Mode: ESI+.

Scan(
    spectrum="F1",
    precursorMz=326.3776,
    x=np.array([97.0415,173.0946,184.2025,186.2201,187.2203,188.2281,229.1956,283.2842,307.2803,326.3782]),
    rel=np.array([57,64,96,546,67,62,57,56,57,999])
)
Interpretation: Composition C22H48N+; not identified further. tR 7.5 min.

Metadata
Organism or sample type: Homo sapiens
Mass spectrometer: maXis
Preparation in this study: Sputum thawed, extracted with ethyl acetate/methanol or ethanol, diluted in methanol with ampicillin standard; UPLC Kinetex C18 column, 0.1% formic acid water/acetonitrile gradient, Bruker maXis impact qTOF.
Method: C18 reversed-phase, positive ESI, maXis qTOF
Material: sputum
Data set: Cross Sectional CF Sputum Samples
Keywords: cystic fibrosis, sputum
Repository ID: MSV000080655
